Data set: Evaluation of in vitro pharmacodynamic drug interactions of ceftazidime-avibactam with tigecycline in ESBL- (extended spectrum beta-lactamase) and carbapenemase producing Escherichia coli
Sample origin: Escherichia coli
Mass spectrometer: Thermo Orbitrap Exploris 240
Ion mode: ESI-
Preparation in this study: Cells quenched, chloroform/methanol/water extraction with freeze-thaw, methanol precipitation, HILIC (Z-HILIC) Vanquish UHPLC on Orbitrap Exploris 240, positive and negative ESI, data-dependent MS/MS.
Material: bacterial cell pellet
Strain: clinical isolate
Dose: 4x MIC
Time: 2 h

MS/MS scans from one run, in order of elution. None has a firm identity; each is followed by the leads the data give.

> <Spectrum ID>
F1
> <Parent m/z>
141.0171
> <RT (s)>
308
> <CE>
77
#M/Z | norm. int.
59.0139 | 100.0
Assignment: Ion formula probably C4H6NaO4-. Another ion of the same compound would help confirm this. Confidence 0.90.

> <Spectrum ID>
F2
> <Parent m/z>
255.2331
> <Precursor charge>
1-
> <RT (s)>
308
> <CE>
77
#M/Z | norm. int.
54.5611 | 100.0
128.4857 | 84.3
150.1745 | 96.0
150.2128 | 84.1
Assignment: Ion formula probably C16H31O2-. A better scan would help confirm this. Much of the strong signal is not assigned to this ion.

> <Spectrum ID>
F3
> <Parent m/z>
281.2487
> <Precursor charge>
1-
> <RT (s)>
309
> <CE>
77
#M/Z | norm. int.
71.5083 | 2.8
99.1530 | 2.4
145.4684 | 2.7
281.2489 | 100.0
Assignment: Composition C18H33O2-; not identified further. A better scan would help confirm this.

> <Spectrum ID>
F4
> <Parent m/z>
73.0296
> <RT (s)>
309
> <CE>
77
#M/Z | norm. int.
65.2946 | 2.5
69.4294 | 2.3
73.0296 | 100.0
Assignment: Composition C3H5O2-; not identified further. A better scan would help confirm this.

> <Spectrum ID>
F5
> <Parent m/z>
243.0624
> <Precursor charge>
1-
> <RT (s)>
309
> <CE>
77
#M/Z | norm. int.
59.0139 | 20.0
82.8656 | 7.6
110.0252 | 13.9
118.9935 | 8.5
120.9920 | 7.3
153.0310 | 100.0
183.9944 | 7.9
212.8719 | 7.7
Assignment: [M-H]- of C9H12N2O6, probably Pseudouridine, O=c1[nH]cc(C2OC(CO)C(O)C2O)c(=O)[nH]1. Confidence 0.77.
Candidates for C9H12N2O6 [M-H]-, with the chance of each: Pseudouridine, O=c1[nH]cc(C2OC(CO)C(O)C2O)c(=O)[nH]1 0.77 | 5-(3,4,5-trihydroxyoxan-2-yl)-1H-pyrimidine-2,4-dione, O=c1[nH]cc(C2OCC(O)C(O)C2O)c(=O)[nH]1 0.03 | other 0.20

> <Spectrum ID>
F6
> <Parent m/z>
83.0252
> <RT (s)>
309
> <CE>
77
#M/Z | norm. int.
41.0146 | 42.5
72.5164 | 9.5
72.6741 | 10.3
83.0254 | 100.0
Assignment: Losses from the precursor: C2H2O to 41.0146. Composition C3H3N2O-; not identified further. A better scan would help confirm this. Confidence 0.98.
Candidates for C3H4N2O [M-H]-, with the chance of each: 1,3-Dihydroimidazol-2-one, O=c1[nH]cc[nH]1 0.10 | other 0.90

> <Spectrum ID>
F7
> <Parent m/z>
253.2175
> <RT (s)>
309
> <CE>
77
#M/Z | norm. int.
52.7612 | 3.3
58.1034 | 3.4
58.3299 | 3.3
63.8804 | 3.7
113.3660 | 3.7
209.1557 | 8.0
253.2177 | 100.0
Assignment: Composition C16H29O2-; not identified further. A better scan would help confirm this.

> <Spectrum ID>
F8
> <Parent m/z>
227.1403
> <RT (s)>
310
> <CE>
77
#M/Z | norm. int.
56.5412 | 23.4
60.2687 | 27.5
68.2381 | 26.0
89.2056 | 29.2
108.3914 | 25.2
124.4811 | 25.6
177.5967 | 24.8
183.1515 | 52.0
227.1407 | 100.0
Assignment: Losses from the precursor: CO2 to 183.1515. Composition C11H19N2O3-; not identified further. A better scan would help confirm this. The spectrum may be mixed.

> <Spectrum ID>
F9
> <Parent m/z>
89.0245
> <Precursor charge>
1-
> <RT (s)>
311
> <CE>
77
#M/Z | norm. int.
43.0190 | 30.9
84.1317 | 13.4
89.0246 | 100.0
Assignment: Losses from the precursor: CH2O2 to 43.0190. Composition C3H5O3-; not identified further. A better scan would help confirm this. Confidence 0.98.

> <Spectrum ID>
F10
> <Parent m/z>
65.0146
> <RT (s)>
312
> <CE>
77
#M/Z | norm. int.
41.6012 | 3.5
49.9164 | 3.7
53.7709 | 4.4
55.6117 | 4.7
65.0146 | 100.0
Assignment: Composition C3HN2-; not identified further. A better scan would help confirm this.

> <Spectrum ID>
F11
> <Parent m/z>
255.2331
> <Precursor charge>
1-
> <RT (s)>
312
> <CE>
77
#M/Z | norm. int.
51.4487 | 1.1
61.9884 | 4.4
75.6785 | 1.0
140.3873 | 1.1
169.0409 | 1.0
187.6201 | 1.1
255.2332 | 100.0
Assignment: Composition C16H31O2-; not identified further. A better scan would help confirm this.

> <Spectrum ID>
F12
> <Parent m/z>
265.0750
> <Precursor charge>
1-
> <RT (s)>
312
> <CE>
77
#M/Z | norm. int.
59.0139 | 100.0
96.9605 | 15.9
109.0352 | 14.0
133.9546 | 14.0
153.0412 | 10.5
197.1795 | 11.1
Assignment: Ion formula probably C10H17O6S-. Confidence 0.51.

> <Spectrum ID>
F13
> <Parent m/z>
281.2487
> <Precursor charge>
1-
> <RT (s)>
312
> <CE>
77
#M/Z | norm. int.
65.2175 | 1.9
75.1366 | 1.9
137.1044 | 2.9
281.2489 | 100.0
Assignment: Composition C18H33O2-; not identified further. A better scan would help confirm this.

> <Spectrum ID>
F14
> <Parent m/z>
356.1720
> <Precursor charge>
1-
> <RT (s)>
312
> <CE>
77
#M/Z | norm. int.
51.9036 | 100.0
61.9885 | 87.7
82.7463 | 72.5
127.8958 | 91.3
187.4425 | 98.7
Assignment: Ion formula probably C17H26NO7-. A better scan would help confirm this. Much of the strong signal is not assigned to this ion.

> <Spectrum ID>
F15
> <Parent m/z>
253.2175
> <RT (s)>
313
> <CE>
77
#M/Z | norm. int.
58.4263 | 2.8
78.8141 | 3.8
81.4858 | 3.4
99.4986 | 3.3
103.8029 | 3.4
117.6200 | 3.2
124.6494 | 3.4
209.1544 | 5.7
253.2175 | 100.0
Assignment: Composition C16H29O2-; not identified further. A better scan would help confirm this.

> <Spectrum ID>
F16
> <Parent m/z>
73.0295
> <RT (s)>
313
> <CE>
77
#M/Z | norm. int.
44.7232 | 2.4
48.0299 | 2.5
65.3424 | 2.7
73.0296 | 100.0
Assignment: Composition C3H5O2-; not identified further. A better scan would help confirm this.

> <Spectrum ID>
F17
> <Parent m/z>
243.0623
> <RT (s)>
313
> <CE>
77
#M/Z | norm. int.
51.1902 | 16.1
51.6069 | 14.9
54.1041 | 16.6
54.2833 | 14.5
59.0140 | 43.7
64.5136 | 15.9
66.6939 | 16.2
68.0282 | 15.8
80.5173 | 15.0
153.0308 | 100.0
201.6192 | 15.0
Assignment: Fragments: 153.0308 C6H5N2O3-, 59.0140 C2H3O2-. [M-H]- of C9H12N2O6; probably Pseudouridine, O=c1[nH]cc(C2OC(CO)C(O)C2O)c(=O)[nH]1 or a near isomer. Confidence 0.80.
Candidates for C9H12N2O6 [M-H]-, with the chance of each: Pseudouridine, O=c1[nH]cc(C2OC(CO)C(O)C2O)c(=O)[nH]1 0.48 | 5-(3,4,5-trihydroxyoxan-2-yl)-1H-pyrimidine-2,4-dione, O=c1[nH]cc(C2OCC(O)C(O)C2O)c(=O)[nH]1 0.18 | 1-(6-methoxy-3-nitro-2-pyridinyl)propane-1,2,3-triol, COc1ccc([N+](=O)[O-])c(C(O)C(O)CO)n1 0.05 | other 0.29

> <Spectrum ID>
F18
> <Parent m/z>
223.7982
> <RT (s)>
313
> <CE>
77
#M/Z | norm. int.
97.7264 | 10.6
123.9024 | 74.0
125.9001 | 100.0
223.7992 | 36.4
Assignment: Likely inorganic or metal-containing ion. A better scan would help confirm this. Confidence 0.78.

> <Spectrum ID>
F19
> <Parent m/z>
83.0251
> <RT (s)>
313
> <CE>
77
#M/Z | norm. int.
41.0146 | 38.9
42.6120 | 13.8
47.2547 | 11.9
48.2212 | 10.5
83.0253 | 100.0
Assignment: Losses from the precursor: C2H2O to 41.0146. Composition C3H3N2O-; not identified further. A better scan would help confirm this. Confidence 0.98.
Candidates for C3H4N2O [M-H]-, with the chance of each: 1,3-Dihydroimidazol-2-one, O=c1[nH]cc[nH]1 0.26 | 4H-1,3-oxazol-5-imine, N=C1CN=CO1 0.05 | Cyanoacetamide, N#CCC(N)=O 0.04 | other 0.65

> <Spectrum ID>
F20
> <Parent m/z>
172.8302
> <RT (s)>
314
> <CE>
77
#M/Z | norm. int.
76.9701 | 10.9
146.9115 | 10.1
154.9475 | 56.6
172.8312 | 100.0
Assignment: Likely inorganic or metal-containing ion. A better scan would help confirm this. Confidence 0.78.

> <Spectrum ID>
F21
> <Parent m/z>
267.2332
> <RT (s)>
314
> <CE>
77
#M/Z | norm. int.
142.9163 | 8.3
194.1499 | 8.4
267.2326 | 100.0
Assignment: Ion formula probably C17H31O2-. A better scan would help confirm this.

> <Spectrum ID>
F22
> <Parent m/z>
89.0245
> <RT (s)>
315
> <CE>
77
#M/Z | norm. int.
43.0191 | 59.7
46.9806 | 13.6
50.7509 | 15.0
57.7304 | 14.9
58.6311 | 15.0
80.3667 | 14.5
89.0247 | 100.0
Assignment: Losses from the precursor: CH2O2 to 43.0191. Composition C3H5O3-; not identified further. A better scan would help confirm this.
